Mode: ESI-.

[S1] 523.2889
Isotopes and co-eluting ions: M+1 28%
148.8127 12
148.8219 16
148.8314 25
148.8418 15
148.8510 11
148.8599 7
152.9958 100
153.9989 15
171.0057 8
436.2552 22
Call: Ion formula C24H45NO9P-; adduct and structure open. The selected precursor is its M+1 isotope peak. RT = 203 s Energy setting: 30.

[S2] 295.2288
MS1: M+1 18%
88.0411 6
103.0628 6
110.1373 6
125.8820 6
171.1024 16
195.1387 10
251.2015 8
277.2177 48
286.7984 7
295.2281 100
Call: Ion formula C18H31O3-; adduct and structure open. Likely class: Fatty Acyls. This scan alone may not settle the call. Estimated probability 0.97. RT = 204 s Energy setting: 30.
Peaks:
  m/z 171.1024 C9H15O3-
  m/z 195.1387 C12H19O2-
  m/z 251.2015 C16H27O2- (loss of C2H4O)
  m/z 277.2177 C18H29O2- (loss of H2O)
  m/z 295.2281 C18H31O3- (precursor)

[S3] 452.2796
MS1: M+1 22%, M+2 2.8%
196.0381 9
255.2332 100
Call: Probably LPE 16:0, C21H44NO7P, as [M-H]-. Estimated probability 0.78. RT = 205 s Energy setting: 30.
Peaks:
  m/z 196.0381 C5H11NO5P-
  m/z 255.2332 C16H31O2-

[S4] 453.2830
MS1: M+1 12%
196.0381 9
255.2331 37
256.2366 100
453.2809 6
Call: Ion formula C21H43NO7P-; adduct and structure open. The selected precursor is its M+1 isotope peak. RT = 205 s Energy setting: 30.

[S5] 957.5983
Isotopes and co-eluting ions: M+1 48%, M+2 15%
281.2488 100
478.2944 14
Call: Tentative composition C46H91N2O14P2-. Likely class: Glycerophospholipids. Estimated probability 0.82. RT = 206 s Energy setting: 30.
Peaks:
  m/z 281.2488 C18H33O2-

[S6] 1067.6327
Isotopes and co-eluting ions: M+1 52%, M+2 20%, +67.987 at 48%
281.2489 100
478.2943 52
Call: Tentative composition C60H91O16-. Estimated probability 0.51. RT = 206 s Energy setting: 30.
Peaks:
  m/z 281.2489 C18H33O2-
  m/z 478.2943 C27H42O7-•

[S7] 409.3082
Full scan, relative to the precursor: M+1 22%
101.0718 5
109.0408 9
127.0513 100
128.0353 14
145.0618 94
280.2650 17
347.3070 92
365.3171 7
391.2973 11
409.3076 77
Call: Tentatively the lipid FA 18:1 amide of glutamine (C23H42N2O4, [M-H]-). Estimated probability 0.61. RT = 206 s Energy setting: 30.
Peaks:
  m/z 101.0718 C4H9N2O-
  m/z 109.0408 C5H5N2O-
  m/z 127.0513 C5H7N2O2-
  m/z 128.0353 C5H6NO3-
  m/z 145.0618 C5H9N2O3-
  m/z 280.2650 C18H34NO-
  m/z 347.3070 C22H39N2O- (loss of CH2O3)
  m/z 365.3171 C22H41N2O2- (loss of CO2)
  m/z 391.2973 C23H39N2O3- (loss of H2O)
  m/z 409.3076 C23H41N2O4- (precursor)

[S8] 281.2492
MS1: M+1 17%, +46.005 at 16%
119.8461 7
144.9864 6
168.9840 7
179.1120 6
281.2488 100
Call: Ion formula C18H33O2-; adduct and structure open. May be an in-source fragment. RT = 207 s Energy setting: 30.

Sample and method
Organism: Helicoverpa armigera
Acquired on: Thermo Fusion Tribrid Orbitrap
Run details: treatment: artificial diet with rCanPI-7 protease inhibitor; method: negative mode; time: mid response (12-24 h); material: whole larvae; medium: artificial diet; chromatography: Reversed phase; ACQUITY UPLC HSS T3 (100 x 2.1mm,1.8um)
Project: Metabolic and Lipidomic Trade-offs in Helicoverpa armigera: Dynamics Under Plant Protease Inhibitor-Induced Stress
